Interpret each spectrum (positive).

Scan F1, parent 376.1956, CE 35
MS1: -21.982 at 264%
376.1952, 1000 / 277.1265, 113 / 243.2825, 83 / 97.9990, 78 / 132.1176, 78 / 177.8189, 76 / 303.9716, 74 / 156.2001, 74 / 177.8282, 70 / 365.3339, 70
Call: Best ion formula, uncertain: C16H27N5NaO4+. Another ion of the same compound would help confirm this. Eluted at 8.5 min.

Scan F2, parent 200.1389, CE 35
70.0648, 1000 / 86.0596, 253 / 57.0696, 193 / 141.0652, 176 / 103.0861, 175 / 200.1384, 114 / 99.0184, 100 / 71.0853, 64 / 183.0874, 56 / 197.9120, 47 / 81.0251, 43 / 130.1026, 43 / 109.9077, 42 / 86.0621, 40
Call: Ion C9H18N3O2+, likely [M+H]+ of C9H17N3O2; structure open. The spectrum may be mixed. Eluted at 8.5 min.
Fragment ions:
  200.1384 precursor
  141.0652 C6H9N2O2+ (loss of C3H9N)
  103.0861 C4H11N2O+ (loss of C5H7NO)
  99.0184 C3H3N2O2+
  86.0596 C4H8NO+
  71.0853 C5H11+
  70.0648 C4H8N+
  57.0696 C4H9+
Candidates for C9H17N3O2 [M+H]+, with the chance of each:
  N-(4-amino-4-oxobutyl)pyrrolidine-2-carboxamide, NC(=O)CCCNC(=O)C1CCCN1 19%
  2-amino-N-(4-amino-4-oxobutyl)pent-4-enamide, C=CCC(N)C(=O)NCCCC(N)=O 4%
  something else 77%

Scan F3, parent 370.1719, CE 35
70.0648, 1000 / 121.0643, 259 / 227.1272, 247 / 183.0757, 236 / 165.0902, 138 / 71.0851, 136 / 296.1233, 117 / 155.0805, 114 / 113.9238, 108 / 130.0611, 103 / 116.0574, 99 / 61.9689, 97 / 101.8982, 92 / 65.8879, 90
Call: Best ion formula, uncertain: C15H24N5O6+. The spectrum may be mixed. Eluted at 8.5 min.
Fragment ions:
  296.1233 C13H18N3O5+ (loss of C2H6N2O)
  183.0757 C8H11N2O3+
  165.0902 C10H13O2+
  155.0805 C7H11N2O2+
  130.0611 C4H8N3O2+
  121.0643 C8H9O+
  71.0851 C5H11+
  70.0648 C4H8N+

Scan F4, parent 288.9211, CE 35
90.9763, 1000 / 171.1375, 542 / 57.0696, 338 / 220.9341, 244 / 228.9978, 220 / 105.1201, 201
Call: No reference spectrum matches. Formula: undetermined. Eluted at 8.5 min.

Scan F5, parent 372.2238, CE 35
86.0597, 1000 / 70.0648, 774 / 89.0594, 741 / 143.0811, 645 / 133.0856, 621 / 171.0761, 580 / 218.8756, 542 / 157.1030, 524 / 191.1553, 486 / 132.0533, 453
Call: Best ion formula, uncertain: C16H30N5O5+. Another ion of the same compound would help confirm this. The spectrum may be mixed. Eluted at 8.5 min.
Fragment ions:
  171.0761 C7H11N2O3+
  143.0811 C6H11N2O2+
  133.0856 C6H13O3+
  89.0594 C4H9O2+
  86.0597 C4H8NO+
  70.0648 C4H8N+

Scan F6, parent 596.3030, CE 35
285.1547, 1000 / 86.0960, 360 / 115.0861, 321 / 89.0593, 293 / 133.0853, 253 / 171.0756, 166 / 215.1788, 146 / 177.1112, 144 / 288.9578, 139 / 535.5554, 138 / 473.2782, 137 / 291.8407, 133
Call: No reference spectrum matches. Formula: undetermined. The spectrum may be mixed. Eluted at 8.5 min.

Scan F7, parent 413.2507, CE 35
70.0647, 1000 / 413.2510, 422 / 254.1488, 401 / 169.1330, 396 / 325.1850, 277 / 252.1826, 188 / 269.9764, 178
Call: Best ion formula, uncertain: C18H33N6O5+. Eluted at 8.5 min.
Fragment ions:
  413.2510 precursor
  325.1850 C15H25N4O4+ (loss of C3H8N2O)
  254.1488 C12H20N3O3+
  252.1826 C14H24N2O2+•
  169.1330 C9H17N2O+
  70.0647 C4H8N+

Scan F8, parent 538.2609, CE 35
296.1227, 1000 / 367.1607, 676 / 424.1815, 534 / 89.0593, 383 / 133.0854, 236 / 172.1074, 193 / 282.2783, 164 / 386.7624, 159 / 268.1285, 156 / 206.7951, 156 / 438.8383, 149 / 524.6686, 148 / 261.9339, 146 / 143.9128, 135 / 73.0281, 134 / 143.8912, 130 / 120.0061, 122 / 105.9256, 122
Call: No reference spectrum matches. Formula: undetermined. The spectrum may be mixed. Eluted at 8.6 min.

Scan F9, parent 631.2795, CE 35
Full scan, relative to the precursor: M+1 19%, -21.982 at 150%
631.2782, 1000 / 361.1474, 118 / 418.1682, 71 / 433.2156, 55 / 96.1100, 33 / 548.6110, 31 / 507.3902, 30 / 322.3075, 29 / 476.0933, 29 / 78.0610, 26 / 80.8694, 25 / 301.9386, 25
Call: Best ion formula, uncertain: C26H40N8NaO9+. Another ion of the same compound would help confirm this. Eluted at 8.6 min.
Fragment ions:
  631.2782 precursor
  418.1682 C17H25N5NaO6+

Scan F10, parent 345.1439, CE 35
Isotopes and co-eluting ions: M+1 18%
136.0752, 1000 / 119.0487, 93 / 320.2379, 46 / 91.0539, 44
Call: Tentatively Tyr-Tyr, NC(Cc1ccc(O)cc1)C(=O)NC(Cc1ccc(O)cc1)C(=O)O or a related isomer (C18H20N2O5, [M+H]+). Likely class: Carboxylic acids and derivatives. Eluted at 8.6 min.
Fragment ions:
  136.0752 C8H10NO+
  119.0487 C8H7O+
  91.0539 C7H7+
Candidates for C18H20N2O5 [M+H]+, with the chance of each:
  Tyr-Tyr, NC(Cc1ccc(O)cc1)C(=O)NC(Cc1ccc(O)cc1)C(=O)O 57%
  something else 43%

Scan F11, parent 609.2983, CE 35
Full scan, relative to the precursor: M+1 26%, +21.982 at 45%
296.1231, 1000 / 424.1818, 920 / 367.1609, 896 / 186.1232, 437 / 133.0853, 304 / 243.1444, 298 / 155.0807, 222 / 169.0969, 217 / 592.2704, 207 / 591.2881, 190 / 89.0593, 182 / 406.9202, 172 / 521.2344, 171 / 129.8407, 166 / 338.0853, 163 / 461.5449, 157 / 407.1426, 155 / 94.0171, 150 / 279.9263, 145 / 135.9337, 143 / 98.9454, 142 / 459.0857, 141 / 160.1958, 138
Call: Best ion formula, uncertain: C26H41N8O9+. Eluted at 8.6 min.
Fragment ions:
  592.2704 C26H38N7O9+ (loss of NH3)
  407.1426 C19H23N2O8+
  367.1609 C18H25NO7+•
  338.0853 C15H16NO8+
  296.1231 C13H18N3O5+
  243.1444 C10H19N4O3+
  186.1232 C8H16N3O2+
  169.0969 C8H13N2O2+
  155.0807 C7H11N2O2+
  133.0853 C6H13O3+
  89.0593 C4H9O2+

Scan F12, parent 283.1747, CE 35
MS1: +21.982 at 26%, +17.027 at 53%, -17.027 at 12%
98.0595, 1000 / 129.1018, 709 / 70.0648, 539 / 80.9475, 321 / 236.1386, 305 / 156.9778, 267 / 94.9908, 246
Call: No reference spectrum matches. Formula: undetermined. Eluted at 8.6 min.

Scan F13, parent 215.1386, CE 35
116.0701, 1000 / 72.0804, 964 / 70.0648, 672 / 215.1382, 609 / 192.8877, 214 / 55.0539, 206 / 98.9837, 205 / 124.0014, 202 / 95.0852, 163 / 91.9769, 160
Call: Likely Valylproline, CC(C)C(N)C(=O)N1CCCC1C(=O)O or a close isomer (C10H18N2O3, [M+H]+). Likely class: Carboxylic acids and derivatives. Eluted at 8.6 min.
Fragment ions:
  215.1382 precursor
  116.0701 C5H10NO2+ (loss of C5H9NO)
  95.0852 C7H11+
  72.0804 C4H10N+
  70.0648 C4H8N+
  55.0539 C4H7+
Candidates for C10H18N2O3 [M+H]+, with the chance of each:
  Valylproline, CC(C)C(N)C(=O)N1CCCC1C(=O)O 73%
  something else 27%

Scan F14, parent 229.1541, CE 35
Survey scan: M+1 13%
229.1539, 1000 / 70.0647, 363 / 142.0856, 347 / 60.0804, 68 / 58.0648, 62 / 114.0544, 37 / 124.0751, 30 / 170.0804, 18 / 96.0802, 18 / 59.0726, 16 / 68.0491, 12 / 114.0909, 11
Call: Likely Tmap, CC(C(=O)N1CCCC1C(=O)[O-])[N+](C)(C)C (C11H21N2O3, [M]+). Likely class: Carboxylic acids and derivatives. Eluted at 8.6 min.
Fragment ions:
  229.1539 precursor
  170.0804 C8H12NO3+ (loss of C3H9N)
  142.0856 C7H12NO2+ (loss of C4H9NO)
  124.0751 C7H10NO+
  114.0544 C5H8NO2+
  96.0802 C6H10N+
  70.0647 C4H8N+ pyrrolinium (proline/pyrrolidine immonium)
  60.0804 C3H10N+ protonated trimethylamine
  58.0648 C3H8N+
Candidates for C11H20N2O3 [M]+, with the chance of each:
  Tmap, CC(C(=O)N1CCCC1C(=O)[O-])[N+](C)(C)C 70%
  something else 30%

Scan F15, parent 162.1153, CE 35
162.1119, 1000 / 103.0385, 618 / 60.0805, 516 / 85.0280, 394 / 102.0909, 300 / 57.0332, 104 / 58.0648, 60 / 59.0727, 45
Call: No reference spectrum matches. Formula: undetermined. The spectrum may be mixed. Eluted at 8.6 min.

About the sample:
Source: Homo sapiens
MS platform: Obitrap ID-X Tribrid
Study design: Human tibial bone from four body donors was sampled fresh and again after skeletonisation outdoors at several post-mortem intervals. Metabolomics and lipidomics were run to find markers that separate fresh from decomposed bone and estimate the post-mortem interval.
Sample metadata: decomposition stage: Fresh; method: HILIC, positive ESI, metabolomics; clinical group: deceased body donor; material: tibial bone; time: 2-10 days (fresh, pre-placement)
Data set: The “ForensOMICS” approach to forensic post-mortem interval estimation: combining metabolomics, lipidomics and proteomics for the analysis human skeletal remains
